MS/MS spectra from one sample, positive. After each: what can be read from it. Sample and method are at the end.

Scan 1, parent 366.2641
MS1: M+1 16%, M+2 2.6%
88.112 → 100 [C5H14N+]
ID: Tentative composition C21H36NO4+. tR 8.3 min. Energy setting: 30.

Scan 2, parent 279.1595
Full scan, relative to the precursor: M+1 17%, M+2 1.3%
149.024 → 100 [C8H5O3+]
ID: [M+H]+ of C16H22O4; a weak lead is Dibutyl phthalate, CCCCOC(=O)c1ccccc1C(=O)OCCCC or something close to it. Class: Benzene and substituted derivatives. tR 8.1 min. Energy setting: 30.
Structure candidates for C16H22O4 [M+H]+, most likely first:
Dibutyl phthalate, CCCCOC(=O)c1ccccc1C(=O)OCCCC, p=0.44
Diisobutyl phthalate, CC(C)COC(=O)c1ccccc1C(=O)OCC(C)C, p=0.05
Octyl hydrogen phthalate, CCCCCCCCOC(=O)c1ccccc1C(=O)O, p=0.05
other, p=0.46

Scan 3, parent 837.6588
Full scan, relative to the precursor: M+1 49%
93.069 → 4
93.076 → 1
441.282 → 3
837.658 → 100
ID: Tentative composition C51H90NaO7+. tR 8.3 min. Energy setting: 30.

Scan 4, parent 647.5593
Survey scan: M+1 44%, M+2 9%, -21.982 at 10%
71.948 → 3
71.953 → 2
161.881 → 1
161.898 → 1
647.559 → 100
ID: Composition C39H76NaO5+; not identified further. Another ion of the same compound would help confirm this. tR 8.1 min. Energy setting: 30.

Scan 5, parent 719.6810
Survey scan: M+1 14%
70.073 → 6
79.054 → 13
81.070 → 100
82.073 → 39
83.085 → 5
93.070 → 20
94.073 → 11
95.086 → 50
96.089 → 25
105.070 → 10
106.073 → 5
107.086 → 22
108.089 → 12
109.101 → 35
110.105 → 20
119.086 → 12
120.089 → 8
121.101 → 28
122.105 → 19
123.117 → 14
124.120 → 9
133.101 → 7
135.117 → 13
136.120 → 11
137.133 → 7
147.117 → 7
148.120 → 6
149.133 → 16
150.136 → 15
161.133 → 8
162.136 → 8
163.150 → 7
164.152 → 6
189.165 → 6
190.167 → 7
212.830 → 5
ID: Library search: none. No confident formula. Small ions: 161.133 C12H17+, 149.133 C11H17+, 147.117 C11H15+, 137.133 C10H17+, 135.117 C10H15+, 133.101 C10H13+, 123.117 C9H15+, 121.101 C9H13+, 119.086 C9H11+, 109.101 C8H13+, 107.086 C8H11+, 105.070 C8H9+, 95.086 C7H11+, 93.070 C7H9+, 83.085 C6H11+, 81.070 C6H9+, 79.054 C6H7+. tR 8.3 min. Energy setting: 30.

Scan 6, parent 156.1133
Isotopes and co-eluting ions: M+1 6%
84.081 → 14 [C5H10N+]
111.092 → 100 [C6H11N2+]
112.076 → 5 [C6H10NO+]
156.113 → 18 [precursor]
ID: C7H14N3O+; most likely C7H13N3O as [M+H]+. No structure assigned. Class: Carboxylic acids and derivatives. tR 8.2 min. Energy setting: 30.

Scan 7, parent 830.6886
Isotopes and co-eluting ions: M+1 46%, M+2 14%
71.086 → 5 [C5H11+]
81.070 → 17 [C6H9+]
83.086 → 100 [C6H11+]
95.086 → 8 [C7H11+]
97.101 → 11 [C7H13+]
107.086 → 4 [C8H11+]
109.101 → 8 [C8H13+]
127.039 → 4 [C6H7O3+]
135.117 → 6 [C10H15+]
139.148 → 8 [C10H19+]
147.117 → 9 [C11H15+]
149.133 → 6 [C11H17+]
161.133 → 8 [C12H17+]
203.180 → 4 [C15H23+]
239.237 → 4 [C16H31O+]
255.211 → 19 [C19H27+]
297.259 → 5 [C22H33+]
311.274 → 7 [C23H35+]
395.367 → 24 [C29H47+]
397.383 → 13 [C29H49+]
401.290 → 5 [C22H41O6+]
ID: [M+NH4]+ of C51H88O7; probably 16:0-Glc-Stigmasterol, CCCCCCCCCCCCCCCC(=O)OCC1OC(OC2CCC3(C)C(=CCC4C3CCC3(C)C(C(C)C=CC(CC)C(C)C)CCC43)C2)C(O)C(O)C1O or a near isomer. Class: Steroids and steroid derivatives. tR 8.1 min. Energy setting: 30.
Structure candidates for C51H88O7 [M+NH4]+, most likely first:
16:0-Glc-Stigmasterol, CCCCCCCCCCCCCCCC(=O)OCC1OC(OC2CCC3(C)C(=CCC4C3CCC3(C)C(C(C)C=CC(CC)C(C)C)CCC43)C2)C(O)C(O)C1O, p=0.12
other, p=0.88

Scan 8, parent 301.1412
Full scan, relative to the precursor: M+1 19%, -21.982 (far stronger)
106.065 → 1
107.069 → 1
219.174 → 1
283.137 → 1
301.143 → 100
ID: Tentative composition C16H22NaO4+. A better scan would help confirm this. tR 8.1 min. Energy setting: 30.

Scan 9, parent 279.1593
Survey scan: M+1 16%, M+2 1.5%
149.023 → 100 [C8H5O3+]
ID: [M+H]+ of C16H22O4; a weak lead is Dibutyl phthalate, CCCCOC(=O)c1ccccc1C(=O)OCCCC or something close to it. Class: Benzene and substituted derivatives. tR 8.3 min. Energy setting: 30.
Structure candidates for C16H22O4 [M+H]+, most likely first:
Dibutyl phthalate, CCCCOC(=O)c1ccccc1C(=O)OCCCC, p=0.44
Diisobutyl phthalate, CC(C)COC(=O)c1ccccc1C(=O)OCC(C)C, p=0.06
Octyl hydrogen phthalate, CCCCCCCCOC(=O)c1ccccc1C(=O)O, p=0.05
other, p=0.45

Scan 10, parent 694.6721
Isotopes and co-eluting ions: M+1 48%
71.086 → 4 [C5H11+]
81.070 → 7 [C6H9+]
95.086 → 9 [C7H11+]
109.101 → 4 [C8H13+]
262.253 → 26 [C18H32N+]
263.238 → 4 [C18H31O+]
280.264 → 28 [C18H34NO+]
298.274 → 24 [C18H36NO2+]
316.285 → 12 [C18H38NO3+]
396.420 → 14 [C26H54NO+]
658.650 → 15 [C44H84NO2+]
676.661 → 100 [C44H86NO3+]
694.671 → 27 [precursor]
ID: Likely the lipid Cer 44:1;O3 (C44H87NO4, [M+H]+). tR 8.2 min. Energy setting: 30.

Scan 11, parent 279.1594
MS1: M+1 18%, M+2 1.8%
149.023 → 100 [C8H5O3+]
ID: [M+H]+ of C16H22O4; a weak lead is Dibutyl phthalate, CCCCOC(=O)c1ccccc1C(=O)OCCCC or something close to it. Class: Benzene and substituted derivatives. tR 8.2 min. Energy setting: 30.
Structure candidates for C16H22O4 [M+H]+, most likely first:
Dibutyl phthalate, CCCCOC(=O)c1ccccc1C(=O)OCCCC, p=0.44
Diisobutyl phthalate, CC(C)COC(=O)c1ccccc1C(=O)OCC(C)C, p=0.05
Octyl hydrogen phthalate, CCCCCCCCOC(=O)c1ccccc1C(=O)O, p=0.04
other, p=0.47

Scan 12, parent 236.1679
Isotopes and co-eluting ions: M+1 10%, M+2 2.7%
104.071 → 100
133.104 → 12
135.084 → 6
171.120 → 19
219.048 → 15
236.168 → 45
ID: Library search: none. Candidate ion formulas, none certain: C11H26NO2S+ 0.88. The first would be C11H25NO2S as [M+H]+. Assuming C11H26NO2S+: fragments: 171.120 C10H19S+, 135.084 C6H15OS+, 133.104 C7H17S+, 104.071 C4H10NO2+. tR 8.2 min. Energy setting: 30.

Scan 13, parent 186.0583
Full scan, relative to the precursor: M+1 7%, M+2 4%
93.057 → 1 [C6H7N+•]
106.065 → 6 [C7H8N+]
168.048 → 2 [C8H10NOS+]
186.058 → 100 [precursor]
ID: Tentative composition C8H12NO2S+. The call may need more than this one scan. tR 8.2 min. Energy setting: 30.

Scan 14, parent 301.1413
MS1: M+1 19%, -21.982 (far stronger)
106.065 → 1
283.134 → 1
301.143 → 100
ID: Tentative composition C16H22NaO4+. A better scan would help confirm this. tR 8.0 min. Energy setting: 30.

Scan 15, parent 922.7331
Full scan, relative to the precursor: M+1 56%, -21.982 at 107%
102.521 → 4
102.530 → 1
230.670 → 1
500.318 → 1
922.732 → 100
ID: Tentative composition C52H101NNaO10+. A better scan would help confirm this. tR 8.0 min. Energy setting: 30.

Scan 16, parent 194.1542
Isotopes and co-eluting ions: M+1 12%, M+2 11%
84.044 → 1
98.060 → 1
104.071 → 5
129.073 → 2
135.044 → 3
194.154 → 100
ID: Tentative composition C12H20NO+. The call may need more than this one scan. tR 8.3 min. Energy setting: 30.

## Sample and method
Organism: Arabidopsis thaliana
Mass spectrometer: Thermo Q Exactive HF hybrid Orbitrap
Sample: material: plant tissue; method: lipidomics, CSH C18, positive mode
Data set: Arabidopsis Nit1 knockout metabolomics
